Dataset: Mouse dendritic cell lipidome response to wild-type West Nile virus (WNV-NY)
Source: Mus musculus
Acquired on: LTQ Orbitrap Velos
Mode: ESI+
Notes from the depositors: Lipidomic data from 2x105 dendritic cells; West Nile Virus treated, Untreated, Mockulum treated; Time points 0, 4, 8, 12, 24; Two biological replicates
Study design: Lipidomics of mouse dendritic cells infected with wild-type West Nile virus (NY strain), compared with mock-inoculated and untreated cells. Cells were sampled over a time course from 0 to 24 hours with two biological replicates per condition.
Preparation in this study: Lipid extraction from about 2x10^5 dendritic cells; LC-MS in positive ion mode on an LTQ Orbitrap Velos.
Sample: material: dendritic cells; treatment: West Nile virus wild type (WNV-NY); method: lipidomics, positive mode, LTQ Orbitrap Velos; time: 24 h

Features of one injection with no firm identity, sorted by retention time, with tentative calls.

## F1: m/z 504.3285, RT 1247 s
133.0865 [4],
134.0909 [2],
292.2367 [2],
319.1096 [6],
375.1751 [100] C21H28O4P+,
431.2373 [79] C25H36O4P+,
487.3005 [24] C29H44O4P+
Result: Ion formula probably C29H47NO4P+.
Ranked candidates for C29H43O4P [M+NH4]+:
  CC(C)(C)c1cc2c(c(C(C)(C)C)c1)OP(=O)(O)Oc1c(cc(C(C)(C)C)cc1C(C)(C)C)C2 47%
  other 53%

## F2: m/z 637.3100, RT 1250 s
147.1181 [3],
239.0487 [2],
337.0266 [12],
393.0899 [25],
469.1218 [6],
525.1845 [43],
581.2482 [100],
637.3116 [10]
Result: Neutral losses: C4H8 to 581.2482. Tentative formulas, best first: C27H50NaO15+, score 0.72. The first would be C27H50O15 as [M+Na]+. If C27H50NaO15+: main product ions: 581.2482 C23H42NaO15+, 525.1845 C19H34NaO15+, 469.1218 C15H26NaO15+, 393.0899 C11H21O15+, 337.0266 C7H13O15+.

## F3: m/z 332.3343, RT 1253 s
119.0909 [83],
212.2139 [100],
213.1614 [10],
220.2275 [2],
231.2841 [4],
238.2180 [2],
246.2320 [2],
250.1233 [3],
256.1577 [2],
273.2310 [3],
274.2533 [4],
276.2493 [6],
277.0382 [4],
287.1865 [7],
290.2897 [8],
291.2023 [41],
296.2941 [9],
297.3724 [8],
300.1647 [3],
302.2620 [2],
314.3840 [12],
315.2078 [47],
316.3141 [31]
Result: The ion is C23H42N+. This scan alone may not settle the call. Much of the strong signal is not assigned to this ion.

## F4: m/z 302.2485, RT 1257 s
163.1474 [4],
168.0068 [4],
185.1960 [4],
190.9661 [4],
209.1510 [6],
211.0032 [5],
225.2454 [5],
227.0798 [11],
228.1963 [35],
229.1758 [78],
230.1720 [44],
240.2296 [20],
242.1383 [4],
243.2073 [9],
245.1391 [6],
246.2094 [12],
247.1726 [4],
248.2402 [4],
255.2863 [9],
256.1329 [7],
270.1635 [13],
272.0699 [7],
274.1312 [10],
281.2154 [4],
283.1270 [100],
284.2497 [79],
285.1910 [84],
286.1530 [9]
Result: Ion formula probably C18H33NNaO+. This ion alone may not settle the call. Much of the strong signal is not assigned to this ion.

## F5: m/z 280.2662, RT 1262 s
95.0864 [15] C7H11+,
97.1020 [8] C7H13+,
100.0766 [5] C5H10NO+,
109.1021 [15] C8H13+,
111.1178 [4] C8H15+,
114.0924 [9] C6H12NO+,
121.1021 [6] C9H13+,
123.1179 [10] C9H15+,
128.1080 [8] C7H14NO+,
133.1021 [5] C10H13+,
135.1179 [7] C10H15+,
137.1335 [7] C10H17+,
142.1238 [7] C8H16NO+,
147.1181 [6] C11H15+,
149.1337 [9] C11H17+,
151.1493 [7] C11H19+,
156.1396 [5] C9H18NO+,
161.1338 [7],
163.1495 [7] C12H19+,
165.1651 [9] C12H21+,
170.1553 [5] C10H20NO+,
175.1495 [6],
179.1807 [7] C13H23+,
184.1711 [5] C11H22NO+,
198.1868 [5] C12H24NO+,
245.2285 [53] C18H29+,
263.2391 [77] C18H31O+,
280.2659 [100] precursor
Result: A weak lead: FA 18:2 amide, C18H33NO, [M+H]+.

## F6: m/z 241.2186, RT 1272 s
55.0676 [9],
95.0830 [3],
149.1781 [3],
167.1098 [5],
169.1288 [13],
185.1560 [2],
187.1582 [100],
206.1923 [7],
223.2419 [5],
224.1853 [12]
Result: The ion is C15H29O2+. This scan alone may not settle the call. Much of the strong signal is not assigned to this ion.

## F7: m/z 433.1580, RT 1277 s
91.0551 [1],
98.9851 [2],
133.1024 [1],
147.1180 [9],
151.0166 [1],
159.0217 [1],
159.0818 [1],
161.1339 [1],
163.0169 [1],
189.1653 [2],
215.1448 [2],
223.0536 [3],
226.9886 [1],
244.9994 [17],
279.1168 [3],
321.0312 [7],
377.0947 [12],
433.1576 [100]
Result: Neutral losses: C4H8 to 377.0947. Low-mass fragments fit 161.1339 C12H17+, 147.1180 C11H15+. Tentative formulas, best first: C19H31O7P2+, score 0.42; C24H27NaO4P+, score 0.10.

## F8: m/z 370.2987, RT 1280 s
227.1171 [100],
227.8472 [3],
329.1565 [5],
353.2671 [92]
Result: Ion formula probably C21H40NO4+.

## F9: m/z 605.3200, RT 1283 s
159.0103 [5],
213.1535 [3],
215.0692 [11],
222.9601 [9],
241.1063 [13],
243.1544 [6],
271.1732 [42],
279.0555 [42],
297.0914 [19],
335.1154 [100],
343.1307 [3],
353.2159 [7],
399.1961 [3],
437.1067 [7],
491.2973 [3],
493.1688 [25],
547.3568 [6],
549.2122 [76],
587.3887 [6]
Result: The ion is C33H51O6P2+. This scan alone may not settle the call.

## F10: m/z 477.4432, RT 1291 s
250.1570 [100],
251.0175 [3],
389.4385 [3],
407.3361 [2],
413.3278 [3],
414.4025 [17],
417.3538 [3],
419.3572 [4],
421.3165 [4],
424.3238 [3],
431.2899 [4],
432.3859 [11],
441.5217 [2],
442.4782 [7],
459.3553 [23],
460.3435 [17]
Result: Ion formula probably C28H58N2NaO2+. This ion alone may not settle the call.

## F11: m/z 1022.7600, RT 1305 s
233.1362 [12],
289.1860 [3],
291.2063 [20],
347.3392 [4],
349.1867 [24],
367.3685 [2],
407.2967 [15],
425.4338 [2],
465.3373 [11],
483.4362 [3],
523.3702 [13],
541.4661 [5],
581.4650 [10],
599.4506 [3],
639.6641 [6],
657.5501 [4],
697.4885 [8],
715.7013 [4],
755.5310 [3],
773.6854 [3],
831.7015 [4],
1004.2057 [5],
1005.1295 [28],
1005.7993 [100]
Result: Ion formula probably C51H108NO18+. This scan alone may not settle the call. Much of the strong signal is not assigned to this ion.

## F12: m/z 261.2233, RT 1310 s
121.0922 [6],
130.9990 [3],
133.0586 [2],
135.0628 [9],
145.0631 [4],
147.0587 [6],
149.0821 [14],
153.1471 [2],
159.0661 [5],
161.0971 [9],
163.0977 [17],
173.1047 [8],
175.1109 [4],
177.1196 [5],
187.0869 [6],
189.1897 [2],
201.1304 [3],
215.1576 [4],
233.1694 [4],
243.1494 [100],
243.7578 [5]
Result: The ion is C18H29O+. This scan alone may not settle the call. Much of the strong signal is not assigned to this ion.

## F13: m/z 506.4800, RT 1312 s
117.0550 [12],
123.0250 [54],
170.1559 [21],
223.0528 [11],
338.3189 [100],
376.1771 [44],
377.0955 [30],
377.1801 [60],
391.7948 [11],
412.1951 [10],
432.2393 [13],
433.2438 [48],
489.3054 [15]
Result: Low-mass fragments fit 170.1559 C10H20NO+, 117.0550 C5H9O3+.

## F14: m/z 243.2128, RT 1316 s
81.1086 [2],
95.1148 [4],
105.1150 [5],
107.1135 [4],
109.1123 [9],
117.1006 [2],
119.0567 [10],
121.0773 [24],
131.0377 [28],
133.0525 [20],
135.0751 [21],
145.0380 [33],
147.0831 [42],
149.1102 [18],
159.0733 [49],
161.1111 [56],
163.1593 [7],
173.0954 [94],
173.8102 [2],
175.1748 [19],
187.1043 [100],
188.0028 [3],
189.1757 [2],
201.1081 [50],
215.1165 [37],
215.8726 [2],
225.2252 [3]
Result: Ion formula probably C18H27+. This ion alone may not settle the call. Much of the strong signal is not assigned to this ion.

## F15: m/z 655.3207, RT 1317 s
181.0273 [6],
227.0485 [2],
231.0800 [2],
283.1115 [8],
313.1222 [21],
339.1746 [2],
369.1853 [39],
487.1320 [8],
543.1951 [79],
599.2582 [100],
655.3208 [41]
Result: Neutral losses: C4H8 to 599.2582. Tentative formulas, best first: C40H44N2NaO5+, score 0.42.

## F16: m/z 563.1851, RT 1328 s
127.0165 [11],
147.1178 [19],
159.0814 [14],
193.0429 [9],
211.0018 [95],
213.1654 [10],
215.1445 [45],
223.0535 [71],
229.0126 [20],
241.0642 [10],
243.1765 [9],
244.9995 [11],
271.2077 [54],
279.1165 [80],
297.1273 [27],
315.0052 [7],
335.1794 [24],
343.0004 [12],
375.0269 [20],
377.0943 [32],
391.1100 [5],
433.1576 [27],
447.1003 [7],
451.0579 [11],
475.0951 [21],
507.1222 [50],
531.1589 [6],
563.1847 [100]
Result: Neutral losses: C4H8 to 507.1222. Tentative formulas, best first: C24H37O11P2+, score 0.81. The first would be C24H36O11P2 as [M+H]+. If C24H37O11P2+: peaks explained: 531.1589 C23H33O10P2+, 507.1222 C20H29O11P2+, 475.0951 C19H25O10P2+, 451.0579 C16H21O11P2+, 447.1003 C18H25O9P2+, 433.1576 C19H31O7P2+, 391.1100 C16H25O7P2+, 377.0943 C15H23O7P2+, 375.0269 C10H17O11P2+, 343.0004 C9H13O10P2+, 335.1794 C19H28O3P+, 315.0052 C8H13O9P2+, 297.1273 C15H22O4P+, 279.1165 C15H20O3P+, 271.2077 C19H27O+, 244.9995 C5H11O7P2+, 243.1765 C17H23O+, 241.0642 C11H14O4P+, 229.0126 C5H10O8P+, 223.0535 C11H12O3P+, 215.1445 C15H19O+, 213.1654 C16H21+, 211.0018 C5H8O7P+, 159.0814 C11H11O+, 147.1178 C11H15+, 127.0165 C2H8O4P+.

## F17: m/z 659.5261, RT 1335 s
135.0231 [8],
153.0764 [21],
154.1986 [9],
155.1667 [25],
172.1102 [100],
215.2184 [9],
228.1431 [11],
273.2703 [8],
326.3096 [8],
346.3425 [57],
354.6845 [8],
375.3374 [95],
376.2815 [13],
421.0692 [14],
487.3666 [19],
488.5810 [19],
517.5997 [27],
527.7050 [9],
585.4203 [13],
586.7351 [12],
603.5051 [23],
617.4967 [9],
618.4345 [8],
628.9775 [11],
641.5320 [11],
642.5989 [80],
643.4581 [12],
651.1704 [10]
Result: A weak lead: HexCer 30:2;O2, C36H67NO8, [M+NH4]+.

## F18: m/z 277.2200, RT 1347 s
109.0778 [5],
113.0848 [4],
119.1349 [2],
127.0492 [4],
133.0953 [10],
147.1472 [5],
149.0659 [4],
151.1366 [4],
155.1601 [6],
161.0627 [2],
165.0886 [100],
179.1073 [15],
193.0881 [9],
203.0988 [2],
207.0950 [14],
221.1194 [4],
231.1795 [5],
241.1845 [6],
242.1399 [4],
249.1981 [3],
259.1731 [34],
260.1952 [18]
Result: The ion is C18H29O2+. This scan alone may not settle the call. Much of the strong signal is not assigned to this ion.

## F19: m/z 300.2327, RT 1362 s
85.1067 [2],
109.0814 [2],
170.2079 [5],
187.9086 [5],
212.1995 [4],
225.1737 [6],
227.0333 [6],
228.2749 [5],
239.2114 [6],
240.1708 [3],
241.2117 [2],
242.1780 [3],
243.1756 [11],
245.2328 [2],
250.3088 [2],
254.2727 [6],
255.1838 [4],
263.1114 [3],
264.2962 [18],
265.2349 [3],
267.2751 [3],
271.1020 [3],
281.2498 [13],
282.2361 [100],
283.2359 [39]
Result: The ion is C18H31NNaO+. This ion alone may not settle the call. Much of the strong signal is not assigned to this ion.
